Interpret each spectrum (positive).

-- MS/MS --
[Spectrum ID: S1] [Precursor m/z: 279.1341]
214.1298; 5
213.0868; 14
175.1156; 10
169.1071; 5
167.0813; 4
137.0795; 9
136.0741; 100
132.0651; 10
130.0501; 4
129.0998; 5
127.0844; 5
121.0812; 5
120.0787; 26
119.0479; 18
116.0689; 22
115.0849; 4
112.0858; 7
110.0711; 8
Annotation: [M+H]+ of C14H18N2O4; a weak lead is tyrosyl-proline, NC(Cc1ccc(O)cc1)C(=O)N1CCCC1C(=O)O or something close to it. Class: Carboxylic acids and derivatives. (p = 0.52). Observed at 2.9 min.
Annotated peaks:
115.0849 C5H11N2O+
116.0689 C5H10NO2+
119.0479 C8H7O+
132.0651 C5H10NO3+
136.0741 C8H10NO+
Possible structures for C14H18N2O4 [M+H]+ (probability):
tyrosyl-proline, NC(Cc1ccc(O)cc1)C(=O)N1CCCC1C(=O)O: 0.52
something else: 0.48

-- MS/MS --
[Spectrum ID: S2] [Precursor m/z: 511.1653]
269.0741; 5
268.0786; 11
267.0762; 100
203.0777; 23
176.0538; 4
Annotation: Best ion formula, uncertain: C20H32N4NaO6S2+. Class: Carboxylic acids and derivatives. (p = 0.88). Observed at 2.9 min.
Annotated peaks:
203.0777 C9H12N2NaO2+

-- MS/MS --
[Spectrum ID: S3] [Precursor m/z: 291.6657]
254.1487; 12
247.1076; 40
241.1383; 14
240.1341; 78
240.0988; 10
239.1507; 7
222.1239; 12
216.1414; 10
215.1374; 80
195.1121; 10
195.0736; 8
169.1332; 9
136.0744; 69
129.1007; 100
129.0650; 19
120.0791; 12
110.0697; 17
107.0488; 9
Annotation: No annotation. Observed at 3.0 min.

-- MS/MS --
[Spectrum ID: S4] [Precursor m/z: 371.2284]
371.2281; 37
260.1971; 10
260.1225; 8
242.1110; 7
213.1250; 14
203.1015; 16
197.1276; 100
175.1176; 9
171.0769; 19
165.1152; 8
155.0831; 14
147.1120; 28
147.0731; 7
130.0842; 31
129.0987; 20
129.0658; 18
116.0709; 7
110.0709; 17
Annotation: Ion C17H31N4O5+, likely [M+H]+ of C17H30N4O5; structure open. (p = 0.81). Observed at 2.9 min.
Annotated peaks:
110.0709 C5H8N3+
129.0658 C5H9N2O2+
147.1120 C6H15N2O2+
171.0769 C10H9N3+•
175.1176 C6H15N4O2+
197.1276 C10H17N2O2+
203.1015 C8H15N2O4+
213.1250 C15H17O+
242.1110 C10H16N3O4+
260.1225 C10H18N3O5+
371.2281 C17H31N4O5+ precursor
Possible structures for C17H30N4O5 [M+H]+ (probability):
Pyroglutamylisoleucyllysine, CCC(C)C(NC(=O)C1CCC(=O)N1)C(=O)NC(CCCCN)C(=O)O: 0.11
PyroGlu-Leu-Lys, CC(C)CC(NC(=O)C1CCC(=O)N1)C(=O)NC(CCCCN)C(=O)O: 0.11
something else: 0.78

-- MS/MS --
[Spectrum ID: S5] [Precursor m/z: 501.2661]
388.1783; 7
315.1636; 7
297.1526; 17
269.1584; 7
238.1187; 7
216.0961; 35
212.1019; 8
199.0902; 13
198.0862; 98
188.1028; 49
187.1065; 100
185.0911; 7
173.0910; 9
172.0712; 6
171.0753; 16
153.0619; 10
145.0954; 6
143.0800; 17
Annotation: Best ion formula, uncertain: C21H37N6O8+. (p = 0.55). Observed at 2.8 min.
Annotated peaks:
143.0800 C6H11N2O2+
145.0954 C6H13N2O2+
171.0753 C7H11N2O3+
172.0712 C6H10N3O3+
173.0910 C7H13N2O3+
185.0911 C8H13N2O3+
187.1065 C8H15N2O3+
198.0862 C8H12N3O3+
212.1019 C9H14N3O3+
216.0961 C8H14N3O4+
315.1636 C13H23N4O5+
388.1783 C15H26N5O7+

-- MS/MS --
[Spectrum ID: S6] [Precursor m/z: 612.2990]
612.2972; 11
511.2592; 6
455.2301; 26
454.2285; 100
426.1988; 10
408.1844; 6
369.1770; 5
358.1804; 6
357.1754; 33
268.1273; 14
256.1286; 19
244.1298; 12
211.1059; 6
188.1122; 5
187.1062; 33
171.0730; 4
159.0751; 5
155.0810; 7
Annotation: Best ion formula, uncertain: C26H42N7O10+. (p = 0.68). Observed at 2.6 min.
Annotated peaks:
155.0810 C7H11N2O2+
159.0751 C6H11N2O3+
187.1062 C8H15N2O3+
211.1059 C10H15N2O3+
369.1770 C21H25N2O4+
426.1988 C23H28N3O5+
612.2972 C26H42N7O10+ precursor

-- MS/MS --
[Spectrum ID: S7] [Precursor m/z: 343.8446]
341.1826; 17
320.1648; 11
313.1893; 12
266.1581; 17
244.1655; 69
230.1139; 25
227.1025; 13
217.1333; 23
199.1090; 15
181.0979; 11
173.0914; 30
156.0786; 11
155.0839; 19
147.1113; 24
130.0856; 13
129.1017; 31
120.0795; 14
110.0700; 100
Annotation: Fragments with one fitting formula: 130.0856 C6H12NO2+, 129.1017 C6H13N2O+, 120.0795 C8H10N+, 110.0700 C5H8N3+. Commonly read as 110.0700 (histidine immonium), though other structures fit. Observed at 3.0 min.

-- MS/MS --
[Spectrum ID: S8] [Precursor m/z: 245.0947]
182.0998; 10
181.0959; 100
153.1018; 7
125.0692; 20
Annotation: [M+H]+ of C10H16N2O3S; a weak lead is Cyclo(L-Pro-OMet), C[S+]([O-])CCC1NC(=O)C2CCCN2C1=O or something close to it. Class: Carboxylic acids and derivatives. (p = 0.63). Observed at 2.9 min.
Annotated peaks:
125.0692 C6H9N2O+
153.1018 C8H13N2O+ loss of C2H4O2S
181.0959 C9H13N2O2+ loss of CH4OS
Possible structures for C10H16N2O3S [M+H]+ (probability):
Cyclo(L-Pro-OMet), C[S+]([O-])CCC1NC(=O)C2CCCN2C1=O: 0.63
something else: 0.37

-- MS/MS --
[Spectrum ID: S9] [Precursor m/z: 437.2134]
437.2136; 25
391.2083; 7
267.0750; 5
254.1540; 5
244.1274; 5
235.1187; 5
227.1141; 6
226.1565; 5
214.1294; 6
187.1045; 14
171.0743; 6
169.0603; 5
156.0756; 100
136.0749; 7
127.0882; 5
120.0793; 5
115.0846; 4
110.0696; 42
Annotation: Best ion formula, uncertain: C19H29N6O6+. This scan alone may not settle the call. (p = 0.79). Observed at 3.1 min.
Annotated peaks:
110.0696 C5H8N3+
120.0793 C8H10N+
136.0749 C8H10NO+
156.0756 C6H10N3O2+
169.0603 C7H9N2O3+
171.0743 C7H11N2O3+
226.1565 C16H20N+
244.1274 C10H18N3O4+
391.2083 C18H27N6O4+ loss of CH2O2
437.2136 C19H29N6O6+ precursor

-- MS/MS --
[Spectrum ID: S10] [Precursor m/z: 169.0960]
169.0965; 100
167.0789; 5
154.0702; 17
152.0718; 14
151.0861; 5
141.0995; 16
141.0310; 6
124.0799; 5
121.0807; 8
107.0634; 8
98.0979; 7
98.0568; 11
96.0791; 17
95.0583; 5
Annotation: Composition C8H13N2O2+; not identified further. This scan alone may not settle the call. Observed at 3.0 min.

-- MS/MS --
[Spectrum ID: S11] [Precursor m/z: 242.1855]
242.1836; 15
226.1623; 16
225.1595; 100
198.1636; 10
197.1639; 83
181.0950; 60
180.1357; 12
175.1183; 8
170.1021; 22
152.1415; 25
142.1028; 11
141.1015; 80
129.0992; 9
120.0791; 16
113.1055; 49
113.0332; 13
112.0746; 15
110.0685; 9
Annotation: Mass differences fit CH3NO to 197.1639. Fragments with one fitting formula: 152.1415 C10H18N+, 141.1015 C7H13N2O+, 120.0791 C8H10N+, 113.1055 C6H13N2+, 113.0332 C4H5N2O2+. Commonly read as 120.0791 (phenylalanine immonium), though other structures fit. Observed at 3.1 min.

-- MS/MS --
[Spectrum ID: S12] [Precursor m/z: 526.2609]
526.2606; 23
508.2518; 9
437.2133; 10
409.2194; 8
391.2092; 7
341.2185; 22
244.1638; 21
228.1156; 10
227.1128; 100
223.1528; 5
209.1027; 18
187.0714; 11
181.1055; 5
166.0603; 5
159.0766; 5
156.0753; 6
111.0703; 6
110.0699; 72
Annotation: [M+H]+ of C22H35N7O8; a weak lead is CC(C)CC(NC(=O)CNC(=O)C(N)CCC(=O)O)C(=O)NC(Cc1cnc[nH]1)C(=O)NC(C)C(=O)O or something close to it. Class: Polypeptides. (p = 0.52). Observed at 2.6 min.
Annotated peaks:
110.0699 C5H8N3+
156.0753 C6H10N3O2+
166.0603 C7H8N3O2+
181.1055 C7H17O5+
187.0714 C8H7N6+
227.1128 C9H15N4O3+
244.1638 C11H22N3O3+
526.2606 C22H36N7O8+ precursor
Possible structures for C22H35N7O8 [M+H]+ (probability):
CC(C)CC(NC(=O)CNC(=O)C(N)CCC(=O)O)C(=O)NC(Cc1cnc[nH]1)C(=O)NC(C)C(=O)O: 0.24
CCC(C)C(NC(=O)CNC(=O)C(N)CCC(=O)O)C(=O)NC(Cc1cnc[nH]1)C(=O)NC(C)C(=O)O (in silico): 0.03
something else: 0.73

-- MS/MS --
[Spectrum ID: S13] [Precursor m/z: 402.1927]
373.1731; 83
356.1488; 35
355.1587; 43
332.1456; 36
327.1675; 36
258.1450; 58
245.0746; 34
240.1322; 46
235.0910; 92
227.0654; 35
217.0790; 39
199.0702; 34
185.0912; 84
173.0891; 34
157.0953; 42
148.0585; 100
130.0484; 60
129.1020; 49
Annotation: Mass differences fit C2H6O to 356.1488. Fragments with one fitting formula: 130.0484 C5H8NO3+, 129.1020 C6H13N2O+. Observed at 2.7 min.

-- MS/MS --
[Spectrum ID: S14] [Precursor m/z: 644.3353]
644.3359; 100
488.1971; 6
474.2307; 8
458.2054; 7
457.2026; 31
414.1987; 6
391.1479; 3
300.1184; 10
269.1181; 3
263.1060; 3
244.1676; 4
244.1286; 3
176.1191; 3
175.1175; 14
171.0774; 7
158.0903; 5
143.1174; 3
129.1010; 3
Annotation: Ion C26H46N9O10+, likely [M+H]+ of C26H45N9O10; structure open. (p = 0.80). Observed at 2.3 min.
Annotated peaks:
129.1010 C6H13N2O+
143.1174 C7H15N2O+
158.0903 C6H12N3O2+
171.0774 C10H9N3+•
175.1175 C6H15N4O2+
244.1676 C16H22NO+
269.1181 C6H17N6O6+
644.3359 C26H46N9O10+ precursor

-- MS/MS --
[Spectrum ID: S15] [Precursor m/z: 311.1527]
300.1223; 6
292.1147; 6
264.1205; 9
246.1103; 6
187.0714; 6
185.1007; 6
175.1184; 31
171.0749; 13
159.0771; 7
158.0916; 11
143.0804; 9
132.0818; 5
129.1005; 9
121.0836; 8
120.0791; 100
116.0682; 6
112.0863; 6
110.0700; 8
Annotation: Fragments with one fitting formula: 143.0804 C6H11N2O2+, 120.0791 C8H10N+, 110.0700 C5H8N3+. Commonly read as 120.0791 (phenylalanine immonium), though other structures fit. Observed at 2.9 min.

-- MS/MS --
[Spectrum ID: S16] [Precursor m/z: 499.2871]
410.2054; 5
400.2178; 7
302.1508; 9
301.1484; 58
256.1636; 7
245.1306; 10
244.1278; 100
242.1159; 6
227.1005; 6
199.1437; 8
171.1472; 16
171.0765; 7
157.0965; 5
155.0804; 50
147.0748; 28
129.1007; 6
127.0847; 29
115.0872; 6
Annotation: Ion C22H39N6O7+, likely [M+H]+ of C22H38N6O7; structure open. Class: Polypeptides. (p = 0.85). Observed at 3.1 min.
Annotated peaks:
127.0847 C6H11N2O+
129.1007 C6H13N2O+
147.0748 C5H11N2O3+
155.0804 C7H11N2O2+
157.0965 C7H13N2O2+
171.1472 C9H19N2O+
199.1437 C10H19N2O2+
227.1005 C10H15N2O4+
242.1159 C15H16NO2+
244.1278 C10H18N3O4+
256.1636 C12H22N3O3+
301.1484 C12H21N4O5+
Possible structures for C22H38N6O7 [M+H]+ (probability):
CC(C)C(N)C(=O)NC(C(=O)NCC(=O)N1CCCC1C(=O)NC(CCC(N)=O)C(=O)O)C(C)C (in silico): 0.17
something else: 0.83

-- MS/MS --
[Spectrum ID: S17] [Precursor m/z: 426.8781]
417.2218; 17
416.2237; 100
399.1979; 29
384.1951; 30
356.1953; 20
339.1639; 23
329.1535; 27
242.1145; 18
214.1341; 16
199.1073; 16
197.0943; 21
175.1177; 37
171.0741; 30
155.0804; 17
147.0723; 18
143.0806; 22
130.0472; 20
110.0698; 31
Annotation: Fragments with one fitting formula: 110.0698 C5H8N3+. Commonly read as 110.0698 (histidine immonium), though other structures fit. Observed at 2.8 min.

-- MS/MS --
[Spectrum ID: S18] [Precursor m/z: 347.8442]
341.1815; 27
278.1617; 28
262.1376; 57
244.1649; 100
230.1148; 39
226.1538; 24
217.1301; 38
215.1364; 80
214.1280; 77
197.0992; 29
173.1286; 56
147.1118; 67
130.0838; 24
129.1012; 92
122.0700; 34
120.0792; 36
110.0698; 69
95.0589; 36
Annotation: Fragments with one fitting formula: 122.0700 C6H8N3+, 120.0792 C8H10N+, 110.0698 C5H8N3+, 95.0589 C5H7N2+. Commonly read as 120.0792 (phenylalanine immonium), 110.0698 (histidine immonium), though other structures fit. Observed at 3.3 min.

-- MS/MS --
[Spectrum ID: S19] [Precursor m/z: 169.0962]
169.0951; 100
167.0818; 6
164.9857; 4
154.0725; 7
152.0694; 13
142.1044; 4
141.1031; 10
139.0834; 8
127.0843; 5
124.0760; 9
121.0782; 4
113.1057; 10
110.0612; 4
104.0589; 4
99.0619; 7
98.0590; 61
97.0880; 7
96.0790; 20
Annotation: Ion C8H13N2O2+, likely [M+H]+ of C8H12N2O2; structure open. This scan alone may not settle the call. (p = 0.91). Observed at 3.1 min.
Annotated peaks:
98.0590 C5H8NO+ loss of C3H5NO
113.1057 C6H13N2+ loss of C2O2
152.0694 C8H10NO2+ loss of NH3
154.0725 C7H10N2O2+•
169.0951 C8H13N2O2+ precursor
Possible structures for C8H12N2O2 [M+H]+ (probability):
Cyclo(-Ala-Pro), CC1N=C(O)C2CCCN2C1=O: 0.47
3-methyl-6-propan-2-ylidenepiperazine-2,5-dione, CC(C)=C1NC(=O)C(C)NC1=O: 0.08
CC1C(=O)NC(=O)C2CCCN12: 0.03
something else: 0.42

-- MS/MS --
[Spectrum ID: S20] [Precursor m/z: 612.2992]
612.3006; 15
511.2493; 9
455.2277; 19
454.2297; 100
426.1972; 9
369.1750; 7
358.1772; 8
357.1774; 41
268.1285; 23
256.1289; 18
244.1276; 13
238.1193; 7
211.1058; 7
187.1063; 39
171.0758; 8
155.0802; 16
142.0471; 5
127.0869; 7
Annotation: Best ion formula, uncertain: C26H42N7O10+. (p = 0.68). Observed at 2.7 min.
Annotated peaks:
155.0802 C7H11N2O2+
171.0758 C7H11N2O3+
187.1063 C8H15N2O3+
211.1058 C10H15N2O3+
256.1289 C12H14N7+
357.1774 C20H25N2O4+
369.1750 C16H25N4O6+
455.2277 C24H31N4O5+
612.3006 C26H42N7O10+ precursor

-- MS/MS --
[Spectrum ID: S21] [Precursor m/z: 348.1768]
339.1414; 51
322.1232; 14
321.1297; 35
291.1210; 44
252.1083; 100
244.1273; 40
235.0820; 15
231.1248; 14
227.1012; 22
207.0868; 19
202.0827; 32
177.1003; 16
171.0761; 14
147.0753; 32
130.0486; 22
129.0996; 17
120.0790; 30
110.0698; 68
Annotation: Fragments with one fitting formula: 147.0753 C5H11N2O3+, 130.0486 C5H8NO3+, 110.0698 C5H8N3+. Commonly read as 110.0698 (histidine immonium), though other structures fit. Observed at 2.8 min.

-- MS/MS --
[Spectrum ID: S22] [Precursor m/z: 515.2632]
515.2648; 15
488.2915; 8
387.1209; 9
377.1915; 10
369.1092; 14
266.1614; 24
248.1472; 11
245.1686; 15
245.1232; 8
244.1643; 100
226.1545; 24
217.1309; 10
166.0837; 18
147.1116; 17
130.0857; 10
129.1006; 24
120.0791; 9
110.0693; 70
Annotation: Fragments with one fitting formula: 147.1116 C6H15N2O2+, 130.0857 C6H12NO2+, 120.0791 C8H10N+. Observed at 2.6 min.

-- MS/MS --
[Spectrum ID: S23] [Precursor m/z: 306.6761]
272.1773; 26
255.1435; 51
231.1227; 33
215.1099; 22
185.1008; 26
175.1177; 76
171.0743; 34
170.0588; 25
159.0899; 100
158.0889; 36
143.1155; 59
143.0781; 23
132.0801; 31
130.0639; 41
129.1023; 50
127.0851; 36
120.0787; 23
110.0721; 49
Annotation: Not annotated. Observed at 3.1 min.

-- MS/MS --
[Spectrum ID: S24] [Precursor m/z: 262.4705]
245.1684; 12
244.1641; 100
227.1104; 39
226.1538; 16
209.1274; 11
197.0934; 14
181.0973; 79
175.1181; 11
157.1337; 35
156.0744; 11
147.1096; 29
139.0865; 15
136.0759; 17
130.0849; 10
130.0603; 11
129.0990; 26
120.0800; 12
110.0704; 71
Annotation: Unknown. Observed at 3.0 min.

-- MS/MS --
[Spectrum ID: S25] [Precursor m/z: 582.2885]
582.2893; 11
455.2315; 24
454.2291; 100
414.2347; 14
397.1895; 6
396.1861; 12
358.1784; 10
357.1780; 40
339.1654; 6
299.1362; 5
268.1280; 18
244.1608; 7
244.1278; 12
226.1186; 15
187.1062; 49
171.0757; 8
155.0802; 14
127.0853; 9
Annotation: Ion C25H40N7O9+, likely [M+H]+ of C25H39N7O9; structure open. (p = 0.76). Observed at 2.4 min.
Annotated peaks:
127.0853 C6H11N2O+
155.0802 C7H11N2O2+
171.0757 C7H11N2O3+
187.1062 C8H15N2O3+
299.1362 C17H19N2O3+
357.1780 C20H25N2O4+
582.2893 C25H40N7O9+ precursor
Possible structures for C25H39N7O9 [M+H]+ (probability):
CC(N)C(=O)NCC(=O)N1CCCC1C(=O)N1CC(O)CC1C(=O)NCC(=O)N1CCCC1C(=O)NC(C)C(=O)O (in silico): 0.16
something else: 0.84

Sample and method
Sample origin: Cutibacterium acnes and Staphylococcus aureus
Instrument: maXis
Sample metadata: setting: anaerobic culture; treatment: coculture; strain: KPA171202 and JE2; material: culture supernatant XAD16 extract; medium: BHI liquid medium; method: C18 reversed phase, ESI positive, maXis Q-TOF
Dataset: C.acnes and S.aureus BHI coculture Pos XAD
